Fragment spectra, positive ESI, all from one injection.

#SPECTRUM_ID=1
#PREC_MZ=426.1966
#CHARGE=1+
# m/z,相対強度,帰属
70.0655,83,
72.0812,73,
84.0445,12,
84.0809,37,
86.0963,27,
110.0715,20,
116.0707,78,
120.0813,9,
127.0867,8,
136.0757,30,
164.1072,9,C10H14NO+
173.0922,100,
202.0860,9,C12H12NO2+
229.1193,9,
//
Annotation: Ion formula probably C17H32NO11+. This scan alone may not settle the call. Estimated probability 0.82. Retention 1.3 min.

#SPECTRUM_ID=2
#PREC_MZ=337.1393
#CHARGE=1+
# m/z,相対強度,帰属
60.0561,64,
70.0655,41,C4H8N+
84.0810,62,C5H10N+
86.0964,42,C5H12N+
120.0809,51,C8H10N+
130.0652,82,C9H8N+
132.0658,73,C5H10NO3+
146.0604,56,C9H8NO+
156.0800,37,C11H10N+
162.0551,35,C9H8NO2+
188.0706,86,C11H10NO2+
229.0974,100,C13H13N2O2+
302.1005,42,C16H16NO5+ (H2O + NH3 lost)
319.1278,31,C16H19N2O5+ (H2O lost)
//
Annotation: Ion C16H21N2O6+, likely [M+H]+ of C16H20N2O6; structure open. Estimated probability 0.89. Retention 1.2 min.

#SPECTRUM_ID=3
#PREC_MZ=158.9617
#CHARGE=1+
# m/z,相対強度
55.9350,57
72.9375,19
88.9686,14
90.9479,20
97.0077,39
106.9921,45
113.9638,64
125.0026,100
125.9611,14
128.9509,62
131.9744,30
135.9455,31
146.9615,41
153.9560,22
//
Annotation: Likely inorganic or metal-containing ion. Estimated probability 0.80. Retention 1.2 min.

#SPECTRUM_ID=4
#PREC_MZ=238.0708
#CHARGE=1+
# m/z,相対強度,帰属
70.0654,13,C4H8N+
72.0813,15,
84.0810,19,
86.0967,13,
120.0445,16,C7H6NO+
146.0599,16,C9H8NO+ (C2H4O4 lost)
149.0712,54,
162.0552,46,C9H8NO2+ (C2H4O3 lost)
163.0864,27,
191.0345,17,C10H7O4+ (CH5NO lost)
192.0663,13,C10H10NO3+ (CH2O2 lost)
193.0975,13,
220.0612,19,C11H10NO4+ (H2O lost)
238.0712,100,precursor
//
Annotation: Ion formula probably C11H12NO5+. Estimated probability 0.70. Retention 1.2 min.

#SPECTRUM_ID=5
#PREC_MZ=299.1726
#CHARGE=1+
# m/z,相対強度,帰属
61.0112,51,
70.0655,75,C4H8N+
84.0810,100,C5H10N+
86.0966,61,C5H12N+
97.0286,28,C5H5O2+
116.0707,47,C5H10NO2+
130.0866,31,C6H12NO2+
145.0318,46,
163.0423,71,
167.0819,49,C8H11N2O2+
170.0967,49,C12H12N+
179.0706,43,
183.1129,26,C9H15N2O2+
299.1740,34,precursor
//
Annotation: Ion formula probably C18H23N2O2+. Estimated probability 0.73. Retention 1.3 min.

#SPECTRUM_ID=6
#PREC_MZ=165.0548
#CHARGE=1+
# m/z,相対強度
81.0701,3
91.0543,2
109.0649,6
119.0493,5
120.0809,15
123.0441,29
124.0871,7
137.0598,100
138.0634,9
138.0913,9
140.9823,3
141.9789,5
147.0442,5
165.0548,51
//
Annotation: Precursor loses CO to 137.0598, C2H2O to 123.0441. Formula candidates: C9H9O3+ 0.90. If C9H9O3+: fragments: 147.0442 C9H7O2+, 137.0598 C8H9O2+, 123.0441 C7H7O2+, 119.0493 C8H7O+, 109.0649 C7H9O+. Retention 1.2 min.

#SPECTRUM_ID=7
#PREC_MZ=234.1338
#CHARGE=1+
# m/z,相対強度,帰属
72.0447,7,C3H6NO+
72.0812,11,C4H10N+
81.0702,6,C6H9+
89.1074,13,
90.0551,89,C3H8NO2+
99.0805,8,C6H11O+
109.0649,13,C7H9O+
116.0342,13,C4H6NO3+
138.0913,13,C8H12NO+ (C2H8O4 lost)
147.0442,100,
198.1125,30,C10H16NO3+ (2 H2O lost)
216.1235,23,C10H18NO4+ (H2O lost)
218.1179,23,
234.1333,27,precursor
//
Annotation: Ion C10H20NO5+, likely [M+H]+ of C10H19NO5; structure open. Estimated probability 0.97. Retention 1.2 min.
Chance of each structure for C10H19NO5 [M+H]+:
CC(O)C(C)(C)C(O)C(=O)NCCC(=O)O, p=0.48
not listed, p=0.52

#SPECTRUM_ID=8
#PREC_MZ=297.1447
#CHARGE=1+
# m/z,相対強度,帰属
70.0655,24,C4H8N+
84.0810,51,C5H10N+
86.0967,46,C5H12N+
100.0758,26,C5H10NO+
110.0715,10,
114.0664,12,
116.0706,10,C5H10NO2+
120.0807,14,C8H10N+
126.0553,17,C6H8NO2+
130.0864,14,C6H12NO2+
196.0609,14,C9H10NO4+
208.0977,12,C11H14NO3+ (C3H7NO2 lost)
279.1336,28,C14H19N2O4+ (H2O lost)
297.1438,100,precursor
//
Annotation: Ion C14H21N2O5+, likely [M+H]+ of C14H20N2O5; structure open. This scan alone may not settle the call. Estimated probability 0.71. Retention 1.3 min.

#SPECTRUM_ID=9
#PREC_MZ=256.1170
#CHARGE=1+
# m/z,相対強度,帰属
70.0656,26,C4H8N+
72.0813,12,C4H10N+
84.0808,18,C5H10N+
86.0965,9,C5H12N+
112.0369,13,C3H7NNaO2+
116.0708,15,C5H10NO2+
120.0811,12,C8H10N+
140.0702,13,C7H10NO2+
164.0705,18,C9H10NO2+ (CH9NaO3 lost)
167.0681,10,C7H12NaO3+ (C3H7NO2 lost)
191.0823,14,
232.9279,11,
238.1062,12,C10H17NNaO4+ (H2O lost)
256.1159,100,precursor
//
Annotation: Ion formula probably C10H19NNaO5+. This ion alone may not settle the call. Estimated probability 0.53. Retention 1.2 min.

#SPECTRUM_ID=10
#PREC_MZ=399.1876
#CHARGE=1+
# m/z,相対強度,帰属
70.0655,9,C4H8N+
71.0859,3,
72.0812,4,C4H10N+
84.0809,8,C5H10N+
86.0602,16,C4H8NO+
86.0966,18,C5H12N+
110.0712,4,
111.0441,4,C6H7O2+
116.0705,5,C5H10NO2+
120.0810,3,
127.0504,10,C5H7N2O2+
132.0657,100,C5H10NO3+
133.0688,6,
240.1344,13,C11H18N3O3+
//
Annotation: Ion formula probably C17H27N4O7+. Estimated probability 0.66. Retention 1.3 min.

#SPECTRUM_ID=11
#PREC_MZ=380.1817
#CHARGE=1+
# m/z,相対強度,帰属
70.0654,6,C4H8N+
72.0811,49,C4H10N+
74.0603,4,C3H8NO+
84.0445,2,
84.0809,6,C5H10N+
86.0966,5,C5H12N+
116.0709,3,
120.0809,100,C8H10N+
121.0843,9,
165.0549,3,
219.1495,50,C13H19N2O+
220.1528,9,
247.1440,14,C14H19N2O2+
281.1126,7,C13H17N2O5+ (C5H9NO lost)
//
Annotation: [M+H]+ of C18H25N3O6; a weak lead is Val-Phe-Asp, CC(C)C(N)C(=O)NC(Cc1ccccc1)C(=O)NC(CC(=O)O)C(=O)O or something close to it. Estimated probability 0.63. Retention 1.3 min.
Chance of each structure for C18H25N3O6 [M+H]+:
Val-Phe-Asp, CC(C)C(N)C(=O)NC(Cc1ccccc1)C(=O)NC(CC(=O)O)C(=O)O, p=0.63
not listed, p=0.37

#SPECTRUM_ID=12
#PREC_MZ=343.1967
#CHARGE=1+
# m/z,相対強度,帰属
70.0655,79,C4H8N+
72.0811,40,C4H10N+
84.0810,34,C5H10N+
86.0966,100,C5H12N+
110.0714,35,C5H8N3+
116.0708,62,C5H10NO2+
132.1018,18,C6H14NO2+
141.1026,26,C7H13N2O+
156.0767,28,C6H10N3O2+
165.0550,19,C9H9O3+
181.0497,54,C9H9O4+
200.1400,63,C9H18N3O2+
211.1079,33,C10H15N2O3+
266.1023,25,
//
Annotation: Ion C15H27N4O5+, likely [M+H]+ of C15H26N4O5; structure open. Estimated probability 0.95. Retention 1.2 min.
Chance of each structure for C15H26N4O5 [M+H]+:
Asn-Ile-Pro, CCC(C)C(NC(=O)C(N)CC(N)=O)C(=O)N1CCCC1C(=O)O, p=0.14
Asn-Leu-Pro, CC(C)CC(NC(=O)C(N)CC(N)=O)C(=O)N1CCCC1C(=O)O, p=0.03
not listed, p=0.83

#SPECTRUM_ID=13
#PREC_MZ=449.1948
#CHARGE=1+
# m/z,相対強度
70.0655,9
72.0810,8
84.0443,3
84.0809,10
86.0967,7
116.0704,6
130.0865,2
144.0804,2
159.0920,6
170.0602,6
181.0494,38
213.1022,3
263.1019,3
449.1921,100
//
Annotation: Low-mass fragments fit 144.0804 C10H10N+, 130.0865 C6H12NO2+, 116.0704 C5H10NO2+, 86.0967 C5H12N+, 84.0809 C5H10N+, 84.0443 C4H6NO+, 72.0810 C4H10N+, 70.0655 C4H8N+. Commonly read as 86.0967 (leucine or isoleucine immonium), 84.0809 (lysine or pipecolate immonium), 70.0655 (proline immonium), though other structures fit. Formula candidates: C19H33N2O8S+ 0.17. Retention 1.3 min.

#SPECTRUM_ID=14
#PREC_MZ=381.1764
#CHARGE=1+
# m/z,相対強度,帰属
70.0656,8,C4H8N+
72.0811,46,C4H10N+
74.0604,9,C3H8NO+
84.0445,5,C4H6NO+
84.0809,8,C5H10N+
86.0966,7,C5H12N+
120.0809,100,C8H10N+
121.0843,9,
162.0914,6,C10H12NO+
219.1495,46,C13H19N2O+
220.1518,8,
247.1441,13,C14H19N2O2+
249.1229,5,C13H17N2O3+
281.1136,5,C13H17N2O5+
//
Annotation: Ion C17H25N4O6+, likely [M+H]+ of C17H24N4O6; structure open. This scan alone may not settle the call. Estimated probability 0.83. Retention 1.3 min.

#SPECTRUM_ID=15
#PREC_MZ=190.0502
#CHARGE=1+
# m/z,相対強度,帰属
81.0700,2,
84.0810,3,
116.9665,2,
121.9660,4,
139.9821,5,
162.0551,100,C9H8NO2+ (CO lost)
163.0587,10,
167.9772,8,
190.0500,83,precursor
//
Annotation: [M+H]+ of C10H7NO3; best candidate, uncertain: Kynurenic acid, O=C(O)c1cc(=O)c2ccccc2[nH]1. Estimated probability 0.61. Retention 1.3 min.
Chance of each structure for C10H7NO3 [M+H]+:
Kynurenic acid, O=C(O)c1cc(=O)c2ccccc2[nH]1, p=0.61
not listed, p=0.39

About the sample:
Species: Mus musculus
Instrument: Q Exactive
Preparation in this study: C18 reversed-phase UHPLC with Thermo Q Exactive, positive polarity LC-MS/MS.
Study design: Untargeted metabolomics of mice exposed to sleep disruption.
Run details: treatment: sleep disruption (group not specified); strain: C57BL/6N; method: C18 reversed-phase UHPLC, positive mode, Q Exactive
Study: ONR MouseStudy
Keywords: Sleep disruption
Repository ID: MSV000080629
